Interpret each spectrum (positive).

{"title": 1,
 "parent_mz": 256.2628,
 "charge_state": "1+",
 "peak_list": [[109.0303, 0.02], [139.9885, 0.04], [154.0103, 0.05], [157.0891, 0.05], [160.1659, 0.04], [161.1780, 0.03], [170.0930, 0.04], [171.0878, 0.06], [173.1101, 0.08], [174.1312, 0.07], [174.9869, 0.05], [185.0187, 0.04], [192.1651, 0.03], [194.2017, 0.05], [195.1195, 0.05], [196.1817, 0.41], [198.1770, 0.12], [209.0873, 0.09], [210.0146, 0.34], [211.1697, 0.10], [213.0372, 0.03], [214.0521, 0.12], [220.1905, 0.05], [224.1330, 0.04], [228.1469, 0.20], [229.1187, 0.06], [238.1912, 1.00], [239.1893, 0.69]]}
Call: Best ion formula, uncertain: C16H34NO+. Observed at 83.0 min.

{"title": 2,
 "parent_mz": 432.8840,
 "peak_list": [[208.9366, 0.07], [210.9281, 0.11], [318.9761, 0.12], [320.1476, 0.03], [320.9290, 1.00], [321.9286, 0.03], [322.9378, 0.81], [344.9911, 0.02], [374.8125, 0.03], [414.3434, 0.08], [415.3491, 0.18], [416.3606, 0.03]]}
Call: Reads as inorganic or metal-containing ion. This scan alone may not settle the call. Observed at 83.0 min.

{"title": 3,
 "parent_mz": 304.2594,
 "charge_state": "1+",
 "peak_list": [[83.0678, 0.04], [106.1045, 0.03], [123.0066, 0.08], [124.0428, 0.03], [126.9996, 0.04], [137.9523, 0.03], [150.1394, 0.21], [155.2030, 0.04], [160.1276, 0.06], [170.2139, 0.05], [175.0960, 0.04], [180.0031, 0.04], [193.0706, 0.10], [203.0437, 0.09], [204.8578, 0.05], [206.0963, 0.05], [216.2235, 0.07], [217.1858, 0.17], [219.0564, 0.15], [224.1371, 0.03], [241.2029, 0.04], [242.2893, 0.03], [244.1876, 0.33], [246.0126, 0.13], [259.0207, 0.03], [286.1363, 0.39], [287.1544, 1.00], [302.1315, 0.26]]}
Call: Composition C18H35NNaO+; not identified further. This ion alone may not settle the call. Observed at 82.9 min.

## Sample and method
Source: Mus musculus
Mass spectrometer: LTQ Orbitrap Velos
Study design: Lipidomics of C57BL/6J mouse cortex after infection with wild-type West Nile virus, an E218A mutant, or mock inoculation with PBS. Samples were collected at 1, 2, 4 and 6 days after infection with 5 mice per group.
Sample metadata: extract: MPLEx chloroform/methanol, lipid phase; treatment: wild-type West Nile virus; strain: C57BL/6J; material: brain cortex; time: 2 days; method: LC-MS/MS lipidomics, positive mode, C18 150 mm
Study: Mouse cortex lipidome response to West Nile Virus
